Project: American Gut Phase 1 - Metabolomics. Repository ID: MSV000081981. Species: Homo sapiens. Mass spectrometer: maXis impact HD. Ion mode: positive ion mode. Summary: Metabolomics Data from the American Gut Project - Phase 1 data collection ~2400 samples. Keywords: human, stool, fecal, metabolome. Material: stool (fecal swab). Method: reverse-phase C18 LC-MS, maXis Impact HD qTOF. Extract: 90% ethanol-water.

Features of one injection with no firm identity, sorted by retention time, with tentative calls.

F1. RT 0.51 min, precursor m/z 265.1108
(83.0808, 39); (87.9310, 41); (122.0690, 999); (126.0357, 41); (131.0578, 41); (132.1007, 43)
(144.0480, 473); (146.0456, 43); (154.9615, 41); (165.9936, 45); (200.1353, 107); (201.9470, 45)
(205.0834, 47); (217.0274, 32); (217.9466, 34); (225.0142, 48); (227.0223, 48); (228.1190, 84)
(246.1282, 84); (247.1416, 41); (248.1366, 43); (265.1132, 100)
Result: Ion formula probably C12H17N4OS+. Much of the strong signal is not assigned to this ion.

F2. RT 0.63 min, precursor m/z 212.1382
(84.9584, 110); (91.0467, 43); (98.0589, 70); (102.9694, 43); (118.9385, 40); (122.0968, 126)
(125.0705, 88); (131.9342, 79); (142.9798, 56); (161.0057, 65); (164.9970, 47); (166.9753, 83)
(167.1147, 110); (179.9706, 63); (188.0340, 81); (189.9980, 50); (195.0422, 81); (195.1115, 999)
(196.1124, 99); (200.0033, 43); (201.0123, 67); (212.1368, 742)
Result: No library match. Ranked ion formulas (unconfirmed): C10H18N3O2+ 0.56. The first would be C10H17N3O2 as [M+H]+. Assuming C10H18N3O2+: peaks explained: 195.1115 C10H15N2O2+, 125.0705 C6H9N2O+, 122.0968 C8H12N+, 98.0589 C5H8NO+. Mass differences fit NH3 to 195.1115.

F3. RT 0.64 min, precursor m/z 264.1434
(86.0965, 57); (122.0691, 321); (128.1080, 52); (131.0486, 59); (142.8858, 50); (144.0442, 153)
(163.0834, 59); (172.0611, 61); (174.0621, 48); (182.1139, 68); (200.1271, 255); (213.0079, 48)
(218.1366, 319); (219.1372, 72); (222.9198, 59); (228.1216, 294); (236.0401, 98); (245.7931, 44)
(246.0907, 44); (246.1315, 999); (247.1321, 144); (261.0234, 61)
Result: The ion is C11H22NO6+. This scan alone may not settle the call.

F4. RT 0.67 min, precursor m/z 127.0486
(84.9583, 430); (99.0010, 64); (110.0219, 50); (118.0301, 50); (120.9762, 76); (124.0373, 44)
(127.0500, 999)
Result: Ion formula probably C5H7N2O2+.

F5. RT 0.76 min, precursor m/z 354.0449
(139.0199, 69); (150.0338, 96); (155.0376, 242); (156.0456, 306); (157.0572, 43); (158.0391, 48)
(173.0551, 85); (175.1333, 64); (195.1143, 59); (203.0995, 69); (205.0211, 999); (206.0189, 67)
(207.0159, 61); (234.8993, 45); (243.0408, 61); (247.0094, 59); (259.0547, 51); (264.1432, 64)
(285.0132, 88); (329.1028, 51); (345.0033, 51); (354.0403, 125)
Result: [M+H]+ of C8H15N7O3S3; best candidate, uncertain: Famotidine sulfoxide, NC(N)=Nc1nc(CS(=O)CCC(N)=NS(N)(=O)=O)cs1.
Peaks: 155.0376: C5H7N4S+ | 156.0456: C5H8N4S+• | 205.0211: C5H9N4OS2+ | 243.0408: C5H15N4OS3+ | 285.0132: C6H13N4O3S3+ (loss of C2H3N3)
Candidates for C8H15N7O3S3 [M+H]+, with the chance of each: Famotidine sulfoxide, NC(N)=Nc1nc(CS(=O)CCC(N)=NS(N)(=O)=O)cs1 68% | none of these 32%

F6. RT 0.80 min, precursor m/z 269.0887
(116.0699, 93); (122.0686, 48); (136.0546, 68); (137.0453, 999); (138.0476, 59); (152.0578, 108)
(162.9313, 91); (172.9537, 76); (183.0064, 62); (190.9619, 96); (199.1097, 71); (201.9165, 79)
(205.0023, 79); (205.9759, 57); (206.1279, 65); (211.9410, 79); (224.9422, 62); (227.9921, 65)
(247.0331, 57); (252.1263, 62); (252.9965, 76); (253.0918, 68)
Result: Ion C10H13N4O5+, likely [M+H]+ of C10H12N4O5; structure open. This scan alone may not settle the call.
Peaks: 116.0699: C5H10NO2+ | 137.0453: C5H5N4O+ | 152.0578: C7H8N2O2+•
Candidates for C10H12N4O5 [M+H]+, with the chance of each: Allopurinol riboside, OCC1OC(n2ncc3c(O)ncnc32)C(O)C1O 11% | Inosine, O=c1nc[nH]c2c1ncn2C1OC(CO)C(O)C1O 6% | none of these 83%

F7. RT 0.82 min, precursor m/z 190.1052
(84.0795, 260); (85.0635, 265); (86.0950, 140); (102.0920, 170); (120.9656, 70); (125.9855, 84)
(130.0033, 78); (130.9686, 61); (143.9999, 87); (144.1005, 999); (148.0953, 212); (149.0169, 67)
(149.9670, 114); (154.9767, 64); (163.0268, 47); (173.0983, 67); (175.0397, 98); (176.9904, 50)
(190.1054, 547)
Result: The ion is C6H17NNaO4+. Another ion of the same compound would help confirm this.

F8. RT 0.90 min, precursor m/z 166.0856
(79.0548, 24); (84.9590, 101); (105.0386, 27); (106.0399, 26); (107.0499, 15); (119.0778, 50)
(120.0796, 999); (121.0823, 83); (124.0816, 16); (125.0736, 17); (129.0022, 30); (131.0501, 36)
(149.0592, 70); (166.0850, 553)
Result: Likely Phenylalanine, NC(Cc1ccccc1)C(=O)O (C9H11NO2, [M+H]+). This scan alone may not settle the call.
Peaks: 120.0796: C8H10N+ phenylalanine immonium | 149.0592: C9H9O2+ (loss of NH3) | 166.0850: precursor
Candidates for C9H11NO2 [M+H]+, with the chance of each: Phenylalanine, NC(Cc1ccccc1)C(=O)O 79% | none of these 21%

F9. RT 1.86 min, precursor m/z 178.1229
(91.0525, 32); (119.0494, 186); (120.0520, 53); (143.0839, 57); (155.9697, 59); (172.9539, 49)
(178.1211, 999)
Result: The ion is C11H16NO+.

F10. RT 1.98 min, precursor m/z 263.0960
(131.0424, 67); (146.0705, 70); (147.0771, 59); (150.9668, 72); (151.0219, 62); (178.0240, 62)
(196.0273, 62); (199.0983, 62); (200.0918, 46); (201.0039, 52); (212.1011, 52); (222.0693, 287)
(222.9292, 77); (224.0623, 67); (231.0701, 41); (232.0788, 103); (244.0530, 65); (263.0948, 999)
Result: Ion formula probably C12H15N4OS+.

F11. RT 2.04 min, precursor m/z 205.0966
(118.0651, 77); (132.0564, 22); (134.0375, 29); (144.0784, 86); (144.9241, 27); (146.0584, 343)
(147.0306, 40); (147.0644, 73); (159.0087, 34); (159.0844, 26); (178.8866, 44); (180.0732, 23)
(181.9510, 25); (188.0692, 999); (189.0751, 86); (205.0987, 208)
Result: Likely Tryptophan, NC(Cc1c[nH]c2ccccc12)C(=O)O (C11H12N2O2, [M+H]+). This scan alone may not settle the call.
Peaks: 118.0651: C8H8N+ (*c1c[nH]c2ccccc12) | 188.0692: C11H10NO2+ (loss of NH3) | 205.0987: precursor
Candidates for C11H12N2O2 [M+H]+, with the chance of each: Tryptophan, NC(Cc1c[nH]c2ccccc12)C(=O)O 87% | none of these 13%

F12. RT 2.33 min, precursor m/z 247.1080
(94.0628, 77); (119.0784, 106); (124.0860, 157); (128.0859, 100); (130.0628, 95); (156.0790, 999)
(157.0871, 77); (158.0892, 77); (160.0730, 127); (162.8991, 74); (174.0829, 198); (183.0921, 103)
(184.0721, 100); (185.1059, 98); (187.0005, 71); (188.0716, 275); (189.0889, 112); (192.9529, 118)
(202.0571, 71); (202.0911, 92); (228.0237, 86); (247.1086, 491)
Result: Ion formula probably C13H15N2O3+.

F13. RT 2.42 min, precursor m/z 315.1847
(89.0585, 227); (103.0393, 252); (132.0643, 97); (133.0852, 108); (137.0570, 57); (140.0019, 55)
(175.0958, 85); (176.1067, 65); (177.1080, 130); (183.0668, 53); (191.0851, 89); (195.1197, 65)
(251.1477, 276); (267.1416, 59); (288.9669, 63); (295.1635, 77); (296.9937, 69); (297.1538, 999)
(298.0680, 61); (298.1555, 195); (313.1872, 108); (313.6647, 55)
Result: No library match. No formula scored well. By mass alone: 103.0393 C4H7O3+.

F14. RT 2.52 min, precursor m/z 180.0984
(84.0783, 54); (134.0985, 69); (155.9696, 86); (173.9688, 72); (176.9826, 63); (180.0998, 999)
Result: Ion formula probably C8H15NNaO2+. This scan alone may not settle the call.

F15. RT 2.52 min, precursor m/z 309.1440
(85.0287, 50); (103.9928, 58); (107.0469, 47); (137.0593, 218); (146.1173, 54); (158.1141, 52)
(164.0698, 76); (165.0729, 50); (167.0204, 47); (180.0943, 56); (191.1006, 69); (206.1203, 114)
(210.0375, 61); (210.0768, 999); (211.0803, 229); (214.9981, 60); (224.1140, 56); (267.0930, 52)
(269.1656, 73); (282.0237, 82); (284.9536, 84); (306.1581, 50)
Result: Ion formula probably C15H21N2O5+.
Peaks: 85.0287: C4H5O2+ | 137.0593: C8H9O2+ | 146.1173: C7H16NO2+ | 164.0698: C9H10NO2+ | 210.0768: C10H12NO4+ (loss of C5H9NO)

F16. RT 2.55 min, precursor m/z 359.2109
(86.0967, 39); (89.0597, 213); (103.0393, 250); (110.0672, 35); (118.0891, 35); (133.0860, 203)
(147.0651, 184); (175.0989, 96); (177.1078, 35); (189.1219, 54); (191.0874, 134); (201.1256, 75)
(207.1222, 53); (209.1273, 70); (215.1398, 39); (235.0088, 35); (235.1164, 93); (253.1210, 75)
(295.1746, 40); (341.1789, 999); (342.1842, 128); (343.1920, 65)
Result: Likely magnesium adduct ion: MgC17H35O4S+.

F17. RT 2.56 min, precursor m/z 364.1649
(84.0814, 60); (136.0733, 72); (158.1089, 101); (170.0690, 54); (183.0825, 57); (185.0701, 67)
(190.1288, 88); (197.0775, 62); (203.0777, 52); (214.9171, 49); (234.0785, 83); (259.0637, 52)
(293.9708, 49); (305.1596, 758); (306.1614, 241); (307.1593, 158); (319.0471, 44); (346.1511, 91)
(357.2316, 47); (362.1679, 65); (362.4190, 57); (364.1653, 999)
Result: Ion formula probably C21H22N3O3+. This scan alone may not settle the call.

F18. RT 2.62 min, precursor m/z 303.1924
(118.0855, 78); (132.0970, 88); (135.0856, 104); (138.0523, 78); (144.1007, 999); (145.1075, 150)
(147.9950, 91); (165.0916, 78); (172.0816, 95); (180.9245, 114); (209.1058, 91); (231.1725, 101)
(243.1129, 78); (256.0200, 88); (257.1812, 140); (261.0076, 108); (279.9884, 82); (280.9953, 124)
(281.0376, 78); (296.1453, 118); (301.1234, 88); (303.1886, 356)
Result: Ion C14H27N2O5+, likely [M+H]+ of C14H26N2O5; structure open. This scan alone may not settle the call.
Peaks: 118.0855: C5H12NO2+ | 144.1007: C7H14NO2+ | 165.0916: C10H13O2+ | 303.1886: precursor

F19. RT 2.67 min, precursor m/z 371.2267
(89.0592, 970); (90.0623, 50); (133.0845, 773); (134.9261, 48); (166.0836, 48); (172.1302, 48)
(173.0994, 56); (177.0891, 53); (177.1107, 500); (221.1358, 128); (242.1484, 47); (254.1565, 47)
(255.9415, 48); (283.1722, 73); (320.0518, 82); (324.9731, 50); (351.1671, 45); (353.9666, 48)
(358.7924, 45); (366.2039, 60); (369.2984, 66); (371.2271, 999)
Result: The ion is C16H35O9+. This scan alone may not settle the call.
Peaks: 89.0592: C4H9O2+ | 177.1107: C8H17O4+ | 371.2271: precursor

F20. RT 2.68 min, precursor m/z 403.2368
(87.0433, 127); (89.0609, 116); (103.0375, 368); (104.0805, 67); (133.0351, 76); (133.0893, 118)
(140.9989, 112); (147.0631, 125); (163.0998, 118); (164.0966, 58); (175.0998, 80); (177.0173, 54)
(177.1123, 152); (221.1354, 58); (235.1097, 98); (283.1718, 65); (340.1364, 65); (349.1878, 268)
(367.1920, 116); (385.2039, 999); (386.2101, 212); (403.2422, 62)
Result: Likely magnesium adduct ion: MgC14H36N4O6Na+. This scan alone may not settle the call.

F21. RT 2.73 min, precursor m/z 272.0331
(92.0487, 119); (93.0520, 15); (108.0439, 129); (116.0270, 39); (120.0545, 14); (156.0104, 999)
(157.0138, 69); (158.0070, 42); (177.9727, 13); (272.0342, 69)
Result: [M+H]+ of C9H10N4O2S2; best candidate, uncertain: sulfamethizole, Cc1nnc(NS(=O)(=O)c2ccc(N)cc2)s1. What was isolated is the M+1 isotope of that ion.

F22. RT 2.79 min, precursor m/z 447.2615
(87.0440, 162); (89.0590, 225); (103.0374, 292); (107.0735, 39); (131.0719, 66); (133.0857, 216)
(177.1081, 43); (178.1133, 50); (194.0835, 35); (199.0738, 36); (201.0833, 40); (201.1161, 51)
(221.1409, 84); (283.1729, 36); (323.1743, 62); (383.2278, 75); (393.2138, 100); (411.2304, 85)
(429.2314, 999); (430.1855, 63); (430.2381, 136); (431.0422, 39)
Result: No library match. No formula scored well. By mass alone: 89.0590 C4H9O2+, 87.0440 C4H7O2+.
